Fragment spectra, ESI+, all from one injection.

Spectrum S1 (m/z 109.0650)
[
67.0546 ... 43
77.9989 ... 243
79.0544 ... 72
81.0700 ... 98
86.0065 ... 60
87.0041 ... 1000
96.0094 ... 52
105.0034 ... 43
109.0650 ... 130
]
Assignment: Best ion formula, uncertain: C7H9O+. Another ion of the same compound would help confirm this. Some main peaks are unassigned, so the spectrum may be mixed. RT = 1.4 min

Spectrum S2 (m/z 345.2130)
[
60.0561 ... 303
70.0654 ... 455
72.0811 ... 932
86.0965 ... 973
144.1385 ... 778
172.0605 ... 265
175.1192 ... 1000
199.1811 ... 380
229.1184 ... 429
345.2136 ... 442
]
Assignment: Best ion formula, uncertain: C15H29N4O5+. RT = 1.5 min.
Fragment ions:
- m/z 70.0654 C4H8N+
- m/z 72.0811 C4H10N+
- m/z 86.0965 C5H12N+
- m/z 144.1385 C8H18NO+
- m/z 172.0605 C7H10NO4+
- m/z 175.1192 C6H15N4O2+
- m/z 199.1811 C11H23N2O+
- m/z 229.1184 C10H17N2O4+
- m/z 345.2136 precursor

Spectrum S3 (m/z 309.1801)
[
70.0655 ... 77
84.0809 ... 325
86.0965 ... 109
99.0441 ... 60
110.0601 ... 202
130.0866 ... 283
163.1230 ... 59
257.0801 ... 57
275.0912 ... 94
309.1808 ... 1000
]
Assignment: Best ion formula, uncertain: C16H25N2O4+. This scan alone may not settle the call. RT = 1.5 min.
Fragment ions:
- m/z 70.0655 C4H8N+
- m/z 84.0809 C5H10N+
- m/z 86.0965 C5H12N+
- m/z 99.0441 C5H7O2+
- m/z 110.0601 C6H8NO+
- m/z 130.0866 C6H12NO2+
- m/z 163.1230 C10H15N2+
- m/z 309.1808 precursor

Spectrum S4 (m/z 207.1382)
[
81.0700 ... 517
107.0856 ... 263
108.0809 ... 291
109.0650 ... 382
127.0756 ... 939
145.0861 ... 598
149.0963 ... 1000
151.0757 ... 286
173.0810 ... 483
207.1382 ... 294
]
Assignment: Ion C13H19O2+, likely [M+H]+ of C13H18O2; structure open. RT = 1.5 min.
Fragment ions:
- m/z 81.0700 C6H9+
- m/z 107.0856 C8H11+
- m/z 109.0650 C7H9O+ (C6H10O lost)
- m/z 127.0756 C7H11O2+ (C6H8 lost)
- m/z 149.0963 C10H13O+ (C3H6O lost)
- m/z 151.0757 C9H11O2+ (C4H8 lost)
- m/z 207.1382 precursor

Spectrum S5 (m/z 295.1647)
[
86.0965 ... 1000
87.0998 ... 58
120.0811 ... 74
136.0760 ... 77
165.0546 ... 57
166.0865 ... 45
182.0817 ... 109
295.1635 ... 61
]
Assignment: Tentatively H-Leu-Tyr-OH, CC(C)CC(N)C(=O)NC(Cc1ccc(O)cc1)C(=O)O or a related isomer (C15H22N2O4, [M+H]+). Likely class: Carboxylic acids and derivatives. RT = 1.5 min.
Structure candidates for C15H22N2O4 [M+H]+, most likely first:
- 0.61 H-Leu-Tyr-OH, CC(C)CC(N)C(=O)NC(Cc1ccc(O)cc1)C(=O)O
- 0.11 Ile-Tyr, CCC(C)C(N)C(=O)NC(Cc1ccc(O)cc1)C(=O)O
- 0.28 not listed
Fragment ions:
- m/z 86.0965 C5H12N+
- m/z 120.0811 C8H10N+
- m/z 136.0760 C8H10NO+
- m/z 165.0546 C9H9O3+
- m/z 166.0865 C9H12NO2+
- m/z 182.0817 C9H12NO3+
- m/z 295.1635 precursor

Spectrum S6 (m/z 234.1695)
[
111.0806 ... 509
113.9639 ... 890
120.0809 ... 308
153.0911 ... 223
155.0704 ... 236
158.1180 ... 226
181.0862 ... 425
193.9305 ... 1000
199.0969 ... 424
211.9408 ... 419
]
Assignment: Best ion formula, uncertain: C11H24NO4+. Some main peaks are unassigned, so the spectrum may be mixed. RT = 1.5 min

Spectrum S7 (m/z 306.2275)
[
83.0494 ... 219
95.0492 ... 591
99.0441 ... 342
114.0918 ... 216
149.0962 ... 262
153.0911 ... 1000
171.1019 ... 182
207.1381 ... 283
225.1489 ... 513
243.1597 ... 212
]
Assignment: Best ion formula, uncertain: C15H32NO5+. RT = 1.5 min.
Fragment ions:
- m/z 83.0494 C5H7O+
- m/z 95.0492 C6H7O+
- m/z 99.0441 C5H7O2+
- m/z 149.0962 C10H13O+
- m/z 153.0911 C9H13O2+
- m/z 207.1381 C13H19O2+ (C2H13NO3 lost)
- m/z 225.1489 C13H21O3+ (C2H11NO2 lost)
- m/z 243.1597 C13H23O4+ (C2H9NO lost)

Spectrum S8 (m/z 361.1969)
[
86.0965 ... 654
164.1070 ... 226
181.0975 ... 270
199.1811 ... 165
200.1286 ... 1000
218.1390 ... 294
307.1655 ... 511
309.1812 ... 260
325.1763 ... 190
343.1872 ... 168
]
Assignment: Ion C16H29N2O7+, likely [M+H]+ of C16H28N2O7; structure open. Likely class: Carboxylic acids and derivatives. RT = 1.5 min.
Fragment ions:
- m/z 86.0965 C5H12N+
- m/z 164.1070 C10H14NO+
- m/z 181.0975 C9H13N2O2+
- m/z 199.1811 C11H23N2O+
- m/z 200.1286 C10H18NO3+
- m/z 218.1390 C10H20NO4+
- m/z 307.1655 C16H23N2O4+ (3 H2O lost)
- m/z 325.1763 C16H25N2O5+ (2 H2O lost)
- m/z 343.1872 C16H27N2O6+ (H2O lost)

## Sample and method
Source: Homo sapiens
Mass spectrometer: Q Exactive
Study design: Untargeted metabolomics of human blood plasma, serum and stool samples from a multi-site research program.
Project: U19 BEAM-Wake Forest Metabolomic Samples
Keywords: Serum, Plasma, Fecal
Accession: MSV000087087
